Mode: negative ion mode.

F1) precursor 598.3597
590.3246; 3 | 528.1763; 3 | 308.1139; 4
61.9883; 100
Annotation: Best ion formula, uncertain: C31H52NO10-. Energy setting: 27.5.
Annotated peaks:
308.1139 C15H18NO6-

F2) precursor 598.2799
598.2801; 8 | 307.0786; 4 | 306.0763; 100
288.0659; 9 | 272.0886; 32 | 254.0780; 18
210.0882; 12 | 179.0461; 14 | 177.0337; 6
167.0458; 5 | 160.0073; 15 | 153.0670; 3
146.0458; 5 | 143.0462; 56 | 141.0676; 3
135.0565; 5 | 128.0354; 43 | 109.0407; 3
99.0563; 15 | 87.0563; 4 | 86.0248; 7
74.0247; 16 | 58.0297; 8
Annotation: Ion C28H44N3O9S-, likely [M-H]- of C28H45N3O9S; structure open. Class: Carboxylic acids and derivatives. Energy setting: 27.5.
Annotated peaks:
598.2801 C28H44N3O9S- precursor
306.0763 C15H14O7-•
288.0659 C10H14N3O5S-
272.0886 C16H16O2S-•
254.0780 C16H14OS-•
210.0882 C9H12N3O3-
179.0461 C8H7N2O3-
167.0458 C7H7N2O3-
160.0073 C5H6NO3S-
146.0458 C5H8NO4-
143.0462 C5H7N2O3-
135.0565 C7H7N2O-
128.0354 C5H6NO3-
99.0563 C4H7N2O-
86.0248 C3H4NO2-
74.0247 C2H4NO2-
58.0297 C2H4NO-

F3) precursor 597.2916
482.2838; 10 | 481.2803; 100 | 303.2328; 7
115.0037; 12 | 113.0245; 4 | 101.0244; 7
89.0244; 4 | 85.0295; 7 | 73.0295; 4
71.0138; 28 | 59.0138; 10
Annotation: Best ion formula, uncertain: C30H45O12-. Energy setting: 27.5.

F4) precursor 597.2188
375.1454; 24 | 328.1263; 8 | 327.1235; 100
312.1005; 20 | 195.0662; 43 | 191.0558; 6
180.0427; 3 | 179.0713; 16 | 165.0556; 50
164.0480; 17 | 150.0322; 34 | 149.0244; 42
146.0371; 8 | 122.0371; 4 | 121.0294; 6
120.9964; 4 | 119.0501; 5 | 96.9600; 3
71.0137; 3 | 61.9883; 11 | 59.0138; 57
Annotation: Ion formula C28H37O14-; adduct and structure open. Energy setting: 27.5.
Annotated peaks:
375.1454 C20H23O7-
312.1005 C18H16O5-•
195.0662 C10H11O4-
191.0558 C7H11O6-
179.0713 C10H11O3-
165.0556 C9H9O3-
164.0480 C9H8O3-•
150.0322 C8H6O3-•
149.0244 C8H5O3-
121.0294 C7H5O2-
119.0501 C8H7O-
59.0138 C2H3O2-

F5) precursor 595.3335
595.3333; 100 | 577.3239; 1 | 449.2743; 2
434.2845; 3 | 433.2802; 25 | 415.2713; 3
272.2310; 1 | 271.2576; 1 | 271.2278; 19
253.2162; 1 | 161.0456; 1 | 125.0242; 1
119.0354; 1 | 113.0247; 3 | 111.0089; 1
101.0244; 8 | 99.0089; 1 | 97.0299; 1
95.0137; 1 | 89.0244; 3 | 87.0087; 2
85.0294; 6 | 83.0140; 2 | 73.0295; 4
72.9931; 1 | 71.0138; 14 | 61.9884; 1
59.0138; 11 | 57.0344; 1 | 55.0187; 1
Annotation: Ion formula C28H51O13-; adduct and structure open. Energy setting: 27.5.
Annotated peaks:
595.3333 C28H51O13- precursor
415.2713 C22H39O7-
271.2278 C16H31O3-
161.0456 C6H9O5-
125.0242 C6H5O3-
113.0247 C5H5O3-
101.0244 C4H5O3-
99.0089 C4H3O3-
95.0137 C5H3O2-
89.0244 C3H5O3-
87.0087 C3H3O3-
85.0294 C4H5O2-
83.0140 C4H3O2-
73.0295 C3H5O2-
71.0138 C3H3O2-
59.0138 C2H3O2-
55.0187 C3H3O-

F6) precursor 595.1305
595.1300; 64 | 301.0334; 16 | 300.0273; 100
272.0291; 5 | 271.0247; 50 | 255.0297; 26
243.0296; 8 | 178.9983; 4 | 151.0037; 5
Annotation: Ion C26H27O16-, likely [M-H]- of C26H28O16; structure open. Energy setting: 27.5.

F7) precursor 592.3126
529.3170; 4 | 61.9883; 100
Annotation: Best ion formula, uncertain: C31H46NO10-. Energy setting: 27.5.

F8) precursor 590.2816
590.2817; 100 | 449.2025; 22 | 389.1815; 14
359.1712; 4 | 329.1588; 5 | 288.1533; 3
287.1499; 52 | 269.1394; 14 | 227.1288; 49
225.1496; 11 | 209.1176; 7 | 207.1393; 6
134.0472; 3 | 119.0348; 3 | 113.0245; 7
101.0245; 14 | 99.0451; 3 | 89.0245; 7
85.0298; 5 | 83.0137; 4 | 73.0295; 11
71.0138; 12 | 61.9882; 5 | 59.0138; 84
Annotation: Best ion formula, uncertain: C27H44NO13-. Energy setting: 27.5.
Annotated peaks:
590.2817 C27H44NO13- precursor
359.1712 C17H27O8-
287.1499 C14H23O6-
269.1394 C14H21O5-
227.1288 C12H19O4-
225.1496 C13H21O3-
207.1393 C13H19O2-
113.0245 C5H5O3-
101.0245 C4H5O3-
89.0245 C3H5O3-
85.0298 C4H5O2-
83.0137 C4H3O2-
73.0295 C3H5O2-
71.0138 C3H3O2-
59.0138 C2H3O2-

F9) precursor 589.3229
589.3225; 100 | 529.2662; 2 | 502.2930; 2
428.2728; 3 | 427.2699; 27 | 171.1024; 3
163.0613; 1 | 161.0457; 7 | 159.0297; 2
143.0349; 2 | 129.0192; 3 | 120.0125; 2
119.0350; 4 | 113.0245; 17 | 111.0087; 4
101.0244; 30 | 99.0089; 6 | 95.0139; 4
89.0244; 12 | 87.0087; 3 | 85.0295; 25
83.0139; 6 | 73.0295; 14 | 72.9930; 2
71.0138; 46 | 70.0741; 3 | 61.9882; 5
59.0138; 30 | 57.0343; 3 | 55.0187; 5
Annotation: Best ion formula, uncertain: C29H49O12-. Energy setting: 27.5.
Annotated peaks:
589.3225 C29H49O12- precursor
529.2662 C26H41O11-
171.1024 C9H15O3-
161.0457 C6H9O5-
159.0297 C6H7O5-
129.0192 C5H5O4-
119.0350 C4H7O4-
113.0245 C5H5O3-
111.0087 C5H3O3-
101.0244 C4H5O3-
99.0089 C4H3O3-
95.0139 C5H3O2-
89.0244 C3H5O3-
87.0087 C3H3O3-
85.0295 C4H5O2-
83.0139 C4H3O2-
73.0295 C3H5O2-
72.9930 C2HO3-
71.0138 C3H3O2-
59.0138 C2H3O2-
57.0343 C3H5O-
55.0187 C3H3O-

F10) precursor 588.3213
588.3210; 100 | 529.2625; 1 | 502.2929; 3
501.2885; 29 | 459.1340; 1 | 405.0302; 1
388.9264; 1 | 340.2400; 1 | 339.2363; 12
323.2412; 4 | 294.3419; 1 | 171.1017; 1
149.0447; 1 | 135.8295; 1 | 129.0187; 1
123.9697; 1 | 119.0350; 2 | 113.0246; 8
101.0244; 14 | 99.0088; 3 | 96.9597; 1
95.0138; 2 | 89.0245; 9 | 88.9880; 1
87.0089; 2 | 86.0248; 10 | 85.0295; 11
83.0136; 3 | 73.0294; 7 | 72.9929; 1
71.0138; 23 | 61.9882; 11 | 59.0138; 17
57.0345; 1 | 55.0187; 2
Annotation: By mass alone: 113.0246 C5H5O3-, 101.0244 C4H5O3-, 99.0088 C4H3O3-, 95.0138 C5H3O2-, 89.0245 C3H5O3-, 87.0089 C3H3O3-, 86.0248 C3H4NO2-, 85.0295 C4H5O2-, 83.0136 C4H3O2-, 73.0294 C3H5O2-, 71.0138 C3H3O2-, 59.0138 C2H3O2-, 55.0187 C3H3O-. Energy setting: 27.5.

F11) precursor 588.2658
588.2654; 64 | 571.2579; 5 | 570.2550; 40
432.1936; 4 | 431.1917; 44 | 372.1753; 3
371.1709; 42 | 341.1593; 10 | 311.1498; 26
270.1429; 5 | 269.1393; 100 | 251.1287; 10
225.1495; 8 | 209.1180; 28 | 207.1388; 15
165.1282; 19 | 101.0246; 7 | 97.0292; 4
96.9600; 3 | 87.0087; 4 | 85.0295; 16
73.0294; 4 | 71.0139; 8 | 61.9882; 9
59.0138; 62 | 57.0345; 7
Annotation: By mass alone: 101.0246 C4H5O3-, 85.0295 C4H5O2-, 71.0139 C3H3O2-, 59.0138 C2H3O2-, 57.0345 C3H5O-. Energy setting: 27.5.

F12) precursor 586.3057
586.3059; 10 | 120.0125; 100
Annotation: Candidate ion formulas, none certain: C29H48NO9S-, score 0.22. Energy setting: 27.5.

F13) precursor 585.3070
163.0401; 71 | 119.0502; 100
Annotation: Candidate ion formulas, none certain: C33H45O9-, score 0.84. Top candidate: [M-H]- of C33H46O9. If C33H45O9-: main product ions: 163.0401 C9H7O3-, 119.0502 C8H7O-. Energy setting: 27.5.

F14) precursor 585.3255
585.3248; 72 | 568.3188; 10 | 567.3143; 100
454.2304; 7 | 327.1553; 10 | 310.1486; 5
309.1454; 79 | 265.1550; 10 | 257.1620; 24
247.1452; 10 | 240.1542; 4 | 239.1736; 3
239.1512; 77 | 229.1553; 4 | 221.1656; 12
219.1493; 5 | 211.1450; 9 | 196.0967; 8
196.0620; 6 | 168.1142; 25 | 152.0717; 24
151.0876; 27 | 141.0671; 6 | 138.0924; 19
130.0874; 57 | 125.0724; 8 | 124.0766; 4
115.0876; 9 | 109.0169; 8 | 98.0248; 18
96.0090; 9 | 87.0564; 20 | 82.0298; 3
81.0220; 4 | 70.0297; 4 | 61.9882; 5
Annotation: Best ion formula, uncertain: C26H45N6O9-. Energy setting: 27.5.
Possible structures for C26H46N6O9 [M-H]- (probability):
12% CC(C)CC(NC(=O)C(NC(=O)C(CCC(N)=O)NC(=O)C(CC(C)C)NC(=O)C(N)CC(=O)O)C(C)C)C(=O)O
4% CCC(C)C(NC(=O)C(NC(=O)C(CC(=O)O)NC(=O)C(CCC(N)=O)NC(=O)C(N)CC(C)C)C(C)C)C(=O)O (in silico)
3% CC(C)CC(N)C(=O)NC(CCC(N)=O)C(=O)NC(CC(=O)O)C(=O)NC(C(=O)NC(CC(C)C)C(=O)O)C(C)C (in silico)
81% not listed
Annotated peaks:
585.3248 C26H45N6O9- precursor
309.1454 C13H19N5O4-•
265.1550 C12H19N5O2-•
257.1620 C11H21N4O3-
247.1452 C14H19N2O2-
211.1450 C11H19N2O2-
196.0620 C9H10NO4-
168.1142 C8H14N3O-
152.0717 C8H10NO2-
151.0876 C8H11N2O-
141.0671 C6H9N2O2-
138.0924 C8H12NO-
130.0874 C6H12NO2-
125.0724 C6H9N2O-
115.0876 C5H11N2O-
98.0248 C4H4NO2-
96.0090 C4H2NO2-
87.0564 C3H7N2O-
70.0297 C3H4NO-

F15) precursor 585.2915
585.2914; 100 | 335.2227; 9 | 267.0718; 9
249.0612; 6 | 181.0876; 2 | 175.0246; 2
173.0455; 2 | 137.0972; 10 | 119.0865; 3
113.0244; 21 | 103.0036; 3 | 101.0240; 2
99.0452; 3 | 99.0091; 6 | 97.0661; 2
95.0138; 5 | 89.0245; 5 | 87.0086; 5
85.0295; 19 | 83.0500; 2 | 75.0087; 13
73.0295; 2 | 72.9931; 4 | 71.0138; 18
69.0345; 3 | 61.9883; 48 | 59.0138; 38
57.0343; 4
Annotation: By mass alone: 137.0972 C9H13O-, 119.0865 C9H11-, 113.0244 C5H5O3-, 103.0036 C3H3O4-, 99.0452 C5H7O2-, 99.0091 C4H3O3-, 95.0138 C5H3O2-, 89.0245 C3H5O3-, 87.0086 C3H3O3-, 85.0295 C4H5O2-, 75.0087 C2H3O3-, 72.9931 C2HO3-, 71.0138 C3H3O2-, 69.0345 C4H5O-, 59.0138 C2H3O2-, 57.0343 C3H5O-. Energy setting: 27.5.

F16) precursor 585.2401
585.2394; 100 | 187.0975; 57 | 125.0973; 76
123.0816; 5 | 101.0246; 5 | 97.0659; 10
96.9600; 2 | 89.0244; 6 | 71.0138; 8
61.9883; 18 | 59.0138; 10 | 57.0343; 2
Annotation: Candidate ion formulas, none certain: C37H33N2O5-, score 0.56. If C37H33N2O5-: fragment formulas: 187.0975 C9H15O4-, 125.0973 C8H13O-, 123.0816 C8H11O-, 101.0246 C4H5O3-, 97.0659 C6H9O-, 89.0244 C3H5O3-, 71.0138 C3H3O2-, 59.0138 C2H3O2-. Energy setting: 27.5.

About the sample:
Species named by the depositors: Lycium chinense
Mass spectrometer: Q Exactive
Dataset: Reference metabolome of Lycium chinense, several tissues, redundant spectra removed
